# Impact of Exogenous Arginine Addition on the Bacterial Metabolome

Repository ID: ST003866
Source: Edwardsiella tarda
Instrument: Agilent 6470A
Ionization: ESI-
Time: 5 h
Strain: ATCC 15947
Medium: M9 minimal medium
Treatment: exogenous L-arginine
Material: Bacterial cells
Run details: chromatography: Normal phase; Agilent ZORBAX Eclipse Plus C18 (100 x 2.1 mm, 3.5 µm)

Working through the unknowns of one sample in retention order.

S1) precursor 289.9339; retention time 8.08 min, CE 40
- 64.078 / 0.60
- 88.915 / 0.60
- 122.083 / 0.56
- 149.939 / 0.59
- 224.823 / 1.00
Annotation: Reads as inorganic or metal-containing ion. Confidence 0.65.

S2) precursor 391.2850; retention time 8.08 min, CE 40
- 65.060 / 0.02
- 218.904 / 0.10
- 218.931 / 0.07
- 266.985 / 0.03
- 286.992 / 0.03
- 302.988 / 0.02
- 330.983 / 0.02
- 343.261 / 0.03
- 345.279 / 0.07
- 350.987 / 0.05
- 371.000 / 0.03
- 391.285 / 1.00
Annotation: The ion is C24H39O4-.

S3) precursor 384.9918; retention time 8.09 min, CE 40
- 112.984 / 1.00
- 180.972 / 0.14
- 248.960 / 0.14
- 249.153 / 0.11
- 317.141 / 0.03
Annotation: Reads as inorganic or metal-containing ion. Confidence 0.80. The spectrum may be mixed.

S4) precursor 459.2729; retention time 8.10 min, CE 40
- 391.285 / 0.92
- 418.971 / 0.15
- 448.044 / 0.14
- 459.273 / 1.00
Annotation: Tentatively ChenoDeoxyCholic acid, CC(CCC(=O)O)C1CCC2C3C(O)CC4CC(O)CCC4(C)C3CCC12C or a related isomer (C24H40O4, [M-H+HCOONa]-). This ion alone may not settle the call. Confidence 0.56. The spectrum may be mixed.
Assigned peaks: m/z 459.273 C25H40NaO6- precursor; m/z 391.285 C24H39O4-

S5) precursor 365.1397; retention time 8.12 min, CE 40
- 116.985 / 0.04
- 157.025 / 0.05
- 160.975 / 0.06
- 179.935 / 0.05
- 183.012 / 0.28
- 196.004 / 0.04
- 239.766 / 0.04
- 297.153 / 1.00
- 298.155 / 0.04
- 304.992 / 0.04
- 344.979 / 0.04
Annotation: Ion formula probably C17H26NaO5S-. This ion alone may not settle the call. Confidence 0.82. The spectrum may be mixed.
Assigned peaks: m/z 297.153 C16H25O3S-; m/z 183.012 C8H7O3S-

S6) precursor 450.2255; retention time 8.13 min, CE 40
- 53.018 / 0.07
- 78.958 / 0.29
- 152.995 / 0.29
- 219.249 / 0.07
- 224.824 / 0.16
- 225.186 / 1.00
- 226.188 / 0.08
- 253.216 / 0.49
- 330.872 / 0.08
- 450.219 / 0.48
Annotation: Ion formula probably C20H37NO8P-. Confidence 0.52.
Assigned peaks: m/z 450.219 C20H37NO8P- precursor; m/z 253.216 C16H29O2-; m/z 225.186 C14H25O2-; m/z 152.995 C3H6O5P-; m/z 78.958 O3P-
Possible structures for C20H38NO8P [M-H]- (probability): 0.27 CCCC=CCCCCCCCC(=O)NCCOP(=O)(O)OCC(O)COC(C)=O; 0.04 CCCC=CCCCCCCCC(=O)OCC(O)COP(=O)(O)OCCNC(C)=O; 0.69 none of these

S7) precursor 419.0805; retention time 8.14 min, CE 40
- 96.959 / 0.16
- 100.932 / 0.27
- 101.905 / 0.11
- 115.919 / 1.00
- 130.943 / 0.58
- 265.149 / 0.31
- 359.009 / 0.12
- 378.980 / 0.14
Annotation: Reads as inorganic or metal-containing ion. Confidence 0.80. The spectrum may be mixed.

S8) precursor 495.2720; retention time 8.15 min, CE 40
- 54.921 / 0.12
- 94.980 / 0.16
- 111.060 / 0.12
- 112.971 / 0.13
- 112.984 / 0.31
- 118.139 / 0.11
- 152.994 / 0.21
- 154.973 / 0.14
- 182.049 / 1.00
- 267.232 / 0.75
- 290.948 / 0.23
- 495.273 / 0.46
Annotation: Ion formula probably C23H44O9P-. Class: Glycerophospholipids. Confidence 0.75. The spectrum may be mixed.
Assigned peaks: m/z 495.273 C23H44O9P- precursor; m/z 267.232 C17H31O2-; m/z 152.994 C3H6O5P-

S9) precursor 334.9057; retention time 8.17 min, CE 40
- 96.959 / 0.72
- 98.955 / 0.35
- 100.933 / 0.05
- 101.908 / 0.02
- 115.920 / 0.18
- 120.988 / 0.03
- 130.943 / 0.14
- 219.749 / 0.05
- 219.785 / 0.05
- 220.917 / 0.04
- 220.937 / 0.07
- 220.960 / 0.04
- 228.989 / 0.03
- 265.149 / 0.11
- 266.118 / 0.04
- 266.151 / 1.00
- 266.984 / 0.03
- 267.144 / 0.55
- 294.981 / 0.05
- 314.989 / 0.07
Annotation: Reads as inorganic or metal-containing ion. A better scan would help confirm this. Confidence 0.77. The spectrum may be mixed.

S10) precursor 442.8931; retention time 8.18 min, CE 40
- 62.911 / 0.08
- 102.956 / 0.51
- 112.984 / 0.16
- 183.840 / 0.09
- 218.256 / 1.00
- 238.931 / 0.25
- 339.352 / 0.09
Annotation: Reads as inorganic or metal-containing ion. Confidence 0.65. The spectrum may be mixed.

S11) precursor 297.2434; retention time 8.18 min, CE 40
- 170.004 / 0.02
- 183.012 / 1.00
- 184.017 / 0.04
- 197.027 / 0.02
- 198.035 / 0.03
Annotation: Likely formula C18H34O3 ([M-H]-, ion C18H33O3-). The spectrum may be mixed.

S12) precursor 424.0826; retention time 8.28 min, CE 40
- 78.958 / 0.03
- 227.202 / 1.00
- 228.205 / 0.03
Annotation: Reads as multiply charged ion. This ion alone may not settle the call. Confidence 0.90. The spectrum may be mixed.

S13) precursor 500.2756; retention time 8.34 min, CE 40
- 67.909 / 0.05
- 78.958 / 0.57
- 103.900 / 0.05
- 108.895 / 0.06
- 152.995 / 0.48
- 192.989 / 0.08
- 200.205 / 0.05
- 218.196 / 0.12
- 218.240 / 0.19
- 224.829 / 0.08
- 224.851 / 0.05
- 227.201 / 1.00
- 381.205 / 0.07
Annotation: Tentative formulas, best first: C25H43NO7P- 0.52. If right, neutral C25H44NO7P, [M-H]-. Assuming C25H43NO7P-: peaks explained: 381.205 C24H29O4-, 227.201 C14H27O2-, 192.989 C5H6O6P-, 152.995 C3H6O5P-, 78.958 O3P-.

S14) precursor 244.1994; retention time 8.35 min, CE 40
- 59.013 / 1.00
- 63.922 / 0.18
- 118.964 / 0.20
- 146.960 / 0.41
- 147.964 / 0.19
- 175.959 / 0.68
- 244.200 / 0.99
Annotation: Ion formula probably C14H27O3-. The selected precursor is its M+1 isotope peak.

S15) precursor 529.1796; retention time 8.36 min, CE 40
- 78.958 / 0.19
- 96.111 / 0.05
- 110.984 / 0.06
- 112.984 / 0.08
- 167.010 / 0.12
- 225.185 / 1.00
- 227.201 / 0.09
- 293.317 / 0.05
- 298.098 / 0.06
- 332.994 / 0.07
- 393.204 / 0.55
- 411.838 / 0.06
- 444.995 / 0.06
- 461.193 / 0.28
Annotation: Tentative formulas, best first: C31H30O6P- 0.17.

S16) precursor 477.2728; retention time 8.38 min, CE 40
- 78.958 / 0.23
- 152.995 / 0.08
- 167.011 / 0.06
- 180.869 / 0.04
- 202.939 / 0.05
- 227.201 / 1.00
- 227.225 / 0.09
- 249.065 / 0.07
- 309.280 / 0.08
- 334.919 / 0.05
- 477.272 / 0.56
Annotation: Tentative formulas, best first: C22H42N2O7P- 0.10.

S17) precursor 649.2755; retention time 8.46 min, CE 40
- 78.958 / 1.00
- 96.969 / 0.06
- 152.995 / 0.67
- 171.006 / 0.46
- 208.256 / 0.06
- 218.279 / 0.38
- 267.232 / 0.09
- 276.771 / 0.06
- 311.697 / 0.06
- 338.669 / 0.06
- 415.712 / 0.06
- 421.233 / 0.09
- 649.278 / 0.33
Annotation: Tentative formulas, best first: C33H46O11P- 0.39.

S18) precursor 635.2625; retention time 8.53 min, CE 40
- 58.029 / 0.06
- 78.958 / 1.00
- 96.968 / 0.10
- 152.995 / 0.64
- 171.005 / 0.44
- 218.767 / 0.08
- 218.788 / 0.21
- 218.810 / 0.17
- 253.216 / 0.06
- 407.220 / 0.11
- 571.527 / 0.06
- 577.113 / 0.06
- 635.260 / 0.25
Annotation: Tentative formulas, best first: C32H44O11P- 0.69. If right, neutral C32H45O11P, [M-H]-. Assuming C32H44O11P-: peaks explained: 253.216 C16H29O2-, 171.005 C3H8O6P-, 152.995 C3H6O5P-, 96.968 H2O4P-, 78.958 O3P-.

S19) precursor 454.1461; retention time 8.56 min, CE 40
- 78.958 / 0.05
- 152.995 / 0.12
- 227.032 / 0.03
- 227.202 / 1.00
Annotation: Tentative formulas, best first: C17H29NO11P- 0.31.
